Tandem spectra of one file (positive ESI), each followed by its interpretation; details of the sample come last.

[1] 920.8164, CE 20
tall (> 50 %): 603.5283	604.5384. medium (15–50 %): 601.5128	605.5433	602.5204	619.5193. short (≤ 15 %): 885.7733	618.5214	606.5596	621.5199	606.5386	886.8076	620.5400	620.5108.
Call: Best ion formula, uncertain: C57H110NO7+. Some main peaks are unassigned, so the spectrum may be mixed. It comes off at 465 s.

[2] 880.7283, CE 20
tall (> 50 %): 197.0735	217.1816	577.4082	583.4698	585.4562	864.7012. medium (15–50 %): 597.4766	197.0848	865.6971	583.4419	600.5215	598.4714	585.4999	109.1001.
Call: Unknown. It comes off at 471 s.

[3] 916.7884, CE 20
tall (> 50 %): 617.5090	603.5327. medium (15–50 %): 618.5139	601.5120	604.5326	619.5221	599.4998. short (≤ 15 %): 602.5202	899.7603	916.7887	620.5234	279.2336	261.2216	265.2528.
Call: The ion is C57H106NO7+. This scan alone may not settle the call. It comes off at 466 s.

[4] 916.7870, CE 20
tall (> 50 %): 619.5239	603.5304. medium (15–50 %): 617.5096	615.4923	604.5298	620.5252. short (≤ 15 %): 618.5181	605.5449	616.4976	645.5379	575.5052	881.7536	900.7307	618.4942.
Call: The ion is C57H106NO7+. This scan alone may not settle the call. It comes off at 471 s.

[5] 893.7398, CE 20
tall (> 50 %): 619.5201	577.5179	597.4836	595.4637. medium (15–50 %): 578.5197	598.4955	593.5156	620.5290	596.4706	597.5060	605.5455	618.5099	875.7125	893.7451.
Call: The ion is C57H98NO6+. The selected precursor is its M+1 isotope peak. Confidence 0.91. It comes off at 467 s.

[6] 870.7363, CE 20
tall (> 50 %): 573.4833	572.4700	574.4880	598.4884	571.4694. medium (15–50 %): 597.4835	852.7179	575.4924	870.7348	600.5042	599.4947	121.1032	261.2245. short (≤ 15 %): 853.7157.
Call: Best ion formula, uncertain: C55H98NO6+. The selected precursor is its M+2 isotope peak. It comes off at 471 s.

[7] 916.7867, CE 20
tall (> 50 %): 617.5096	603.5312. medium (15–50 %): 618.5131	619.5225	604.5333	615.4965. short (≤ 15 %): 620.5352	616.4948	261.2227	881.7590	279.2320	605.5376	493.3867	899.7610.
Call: The ion is C57H106NO7+. Class: Glycerolipids. Confidence 0.94. It comes off at 470 s.
Assigned peaks: 261.2227 C18H29O+; 279.2320 C18H31O2+; 493.3867 C30H53O5+; 603.5312 C39H71O4+; 615.4965 C39H67O5+; 616.4948 C38H66NO5+; 620.5352 C39H72O5+•; 881.7590 C57H101O6+

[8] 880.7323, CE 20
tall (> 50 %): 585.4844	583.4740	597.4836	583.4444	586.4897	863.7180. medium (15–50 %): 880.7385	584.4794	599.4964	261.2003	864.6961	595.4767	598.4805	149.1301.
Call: The ion is C56H98NO6+. This scan alone may not settle the call. It comes off at 468 s.

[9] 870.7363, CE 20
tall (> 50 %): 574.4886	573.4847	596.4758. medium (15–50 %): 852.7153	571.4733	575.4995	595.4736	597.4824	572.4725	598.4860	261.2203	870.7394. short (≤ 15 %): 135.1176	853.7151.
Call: Best ion formula, uncertain: C55H98NO6+. The selected precursor is its M+2 isotope peak. Confidence 0.84. It comes off at 473 s.

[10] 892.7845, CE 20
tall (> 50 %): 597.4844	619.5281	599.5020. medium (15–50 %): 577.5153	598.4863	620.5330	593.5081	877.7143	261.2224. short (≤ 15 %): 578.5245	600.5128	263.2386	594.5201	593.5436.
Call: Best ion formula, uncertain: C55H104NO7+. The selected precursor is its M+2 isotope peak. It comes off at 472 s.

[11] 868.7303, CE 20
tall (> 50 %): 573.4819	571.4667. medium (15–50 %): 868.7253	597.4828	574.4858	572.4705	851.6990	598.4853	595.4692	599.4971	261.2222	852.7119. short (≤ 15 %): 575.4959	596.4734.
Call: The ion is C55H98NO6+. This scan alone may not settle the call. It comes off at 472 s.

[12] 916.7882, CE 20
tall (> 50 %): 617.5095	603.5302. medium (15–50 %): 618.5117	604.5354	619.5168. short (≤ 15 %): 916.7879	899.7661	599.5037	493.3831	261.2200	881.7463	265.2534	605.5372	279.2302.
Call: The ion is C57H106NO7+. It comes off at 468 s.

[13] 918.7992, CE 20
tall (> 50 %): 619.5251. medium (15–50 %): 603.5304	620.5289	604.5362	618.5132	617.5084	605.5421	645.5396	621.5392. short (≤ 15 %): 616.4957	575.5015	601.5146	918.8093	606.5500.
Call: The ion is C57H106NO7+. The selected precursor is its M+2 isotope peak. It comes off at 471 s.

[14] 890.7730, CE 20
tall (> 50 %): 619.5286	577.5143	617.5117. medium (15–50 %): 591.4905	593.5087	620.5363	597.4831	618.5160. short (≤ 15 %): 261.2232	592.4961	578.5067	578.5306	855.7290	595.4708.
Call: Best ion formula, uncertain: C55H104NO7+. This scan alone may not settle the call. It comes off at 468 s.

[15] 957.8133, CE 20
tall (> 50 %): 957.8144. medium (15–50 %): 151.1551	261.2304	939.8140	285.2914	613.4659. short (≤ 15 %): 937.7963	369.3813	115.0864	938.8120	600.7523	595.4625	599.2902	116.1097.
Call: Small ions: 115.0864 C5H11N2O+. It comes off at 465 s.

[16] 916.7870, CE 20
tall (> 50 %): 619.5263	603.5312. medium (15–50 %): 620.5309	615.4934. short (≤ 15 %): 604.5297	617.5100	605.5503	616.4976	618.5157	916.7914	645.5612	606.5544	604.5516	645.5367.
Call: Best ion formula, uncertain: C57H106NO7+. It comes off at 473 s.
Assigned peaks: 603.5312 C39H71O4+; 604.5297 C38H70NO4+; 604.5516 C35H74NO6+; 605.5503 C39H73O4+; 617.5100 C39H69O5+; 619.5263 C39H71O5+; 916.7914 C57H106NO7+ (precursor)

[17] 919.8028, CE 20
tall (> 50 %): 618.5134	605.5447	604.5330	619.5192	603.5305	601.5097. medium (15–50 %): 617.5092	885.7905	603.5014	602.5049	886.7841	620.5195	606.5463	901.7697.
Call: Best ion formula, uncertain: C61H107O5+. This scan alone may not settle the call. Some main peaks are unassigned, so the spectrum may be mixed. It comes off at 468 s.

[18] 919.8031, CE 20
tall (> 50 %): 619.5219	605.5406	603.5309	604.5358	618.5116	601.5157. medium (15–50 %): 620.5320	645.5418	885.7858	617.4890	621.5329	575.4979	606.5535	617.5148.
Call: Best ion formula, uncertain: C61H107O5+. This scan alone may not settle the call. Some main peaks are unassigned, so the spectrum may be mixed. It comes off at 469 s.

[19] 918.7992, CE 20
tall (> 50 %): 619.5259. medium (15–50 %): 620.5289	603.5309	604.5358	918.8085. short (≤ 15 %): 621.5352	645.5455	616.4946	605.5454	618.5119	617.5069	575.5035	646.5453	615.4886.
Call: The ion is C57H106NO7+. The selected precursor is its M+2 isotope peak. Confidence 0.97. It comes off at 472 s.

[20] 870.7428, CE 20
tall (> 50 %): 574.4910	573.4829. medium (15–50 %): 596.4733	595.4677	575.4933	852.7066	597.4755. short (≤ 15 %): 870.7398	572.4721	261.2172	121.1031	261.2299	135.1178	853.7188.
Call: The ion is C55H98NO6+. The selected precursor is its M+2 isotope peak. It comes off at 474 s.

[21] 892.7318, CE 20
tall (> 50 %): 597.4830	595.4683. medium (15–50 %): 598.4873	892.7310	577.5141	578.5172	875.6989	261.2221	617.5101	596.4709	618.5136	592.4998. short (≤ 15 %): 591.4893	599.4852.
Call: The ion is C57H98NO6+. This scan alone may not settle the call. It comes off at 466 s.

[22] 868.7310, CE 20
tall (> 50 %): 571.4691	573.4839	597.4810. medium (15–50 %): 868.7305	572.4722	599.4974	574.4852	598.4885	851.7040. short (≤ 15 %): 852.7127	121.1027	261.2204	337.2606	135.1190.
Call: The ion is C55H98NO6+. This scan alone may not settle the call. It comes off at 470 s.

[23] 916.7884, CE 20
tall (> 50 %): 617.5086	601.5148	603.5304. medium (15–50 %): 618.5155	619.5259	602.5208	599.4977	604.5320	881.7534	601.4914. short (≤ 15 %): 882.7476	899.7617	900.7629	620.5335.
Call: The ion is C57H106NO7+. This scan alone may not settle the call. It comes off at 465 s.

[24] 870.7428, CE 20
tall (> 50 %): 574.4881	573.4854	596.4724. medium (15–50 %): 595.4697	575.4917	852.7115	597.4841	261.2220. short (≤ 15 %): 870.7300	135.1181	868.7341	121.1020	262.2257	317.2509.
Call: The ion is C55H98NO6+. The selected precursor is its M+2 isotope peak. It comes off at 475 s.

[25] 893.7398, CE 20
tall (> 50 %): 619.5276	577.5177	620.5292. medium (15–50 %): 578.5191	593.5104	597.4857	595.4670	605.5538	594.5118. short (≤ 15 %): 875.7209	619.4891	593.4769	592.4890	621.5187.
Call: Best ion formula, uncertain: C57H98NO6+. It comes off at 468 s.

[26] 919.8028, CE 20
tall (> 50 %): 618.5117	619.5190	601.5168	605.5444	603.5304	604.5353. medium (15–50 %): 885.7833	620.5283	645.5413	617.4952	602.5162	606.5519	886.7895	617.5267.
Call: Best ion formula, uncertain: C61H107O5+. This scan alone may not settle the call. Some main peaks are unassigned, so the spectrum may be mixed. It comes off at 469 s.

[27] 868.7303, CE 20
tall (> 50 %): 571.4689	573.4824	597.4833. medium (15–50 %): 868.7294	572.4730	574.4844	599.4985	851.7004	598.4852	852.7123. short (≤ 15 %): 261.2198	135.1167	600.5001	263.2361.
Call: The ion is C55H98NO6+. It comes off at 471 s.

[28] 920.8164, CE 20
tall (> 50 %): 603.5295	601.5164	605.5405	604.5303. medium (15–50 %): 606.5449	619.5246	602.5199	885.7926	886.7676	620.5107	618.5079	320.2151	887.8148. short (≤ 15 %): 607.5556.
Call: The ion is C57H108NO7+. The selected precursor is its M+2 isotope peak. Confidence 0.94. It comes off at 466 s.

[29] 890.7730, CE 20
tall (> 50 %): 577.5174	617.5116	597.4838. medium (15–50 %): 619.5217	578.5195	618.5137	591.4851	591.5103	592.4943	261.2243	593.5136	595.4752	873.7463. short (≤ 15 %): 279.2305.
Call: Best ion formula, uncertain: C55H104NO7+. Confidence 0.59. It comes off at 467 s.
Assigned peaks: 279.2305 C18H31O2+; 577.5174 C37H69O4+; 591.4851 C36H65NO5+•; 592.4943 C36H66NO5+; 593.5136 C37H69O5+; 617.5116 C39H69O5+

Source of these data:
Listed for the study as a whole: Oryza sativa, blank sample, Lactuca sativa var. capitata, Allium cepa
Instrument: Waters Xevo G2 Q-Tof
Run details: tissue: seed; cultivar: Enrei; organism: Glycine max
Title: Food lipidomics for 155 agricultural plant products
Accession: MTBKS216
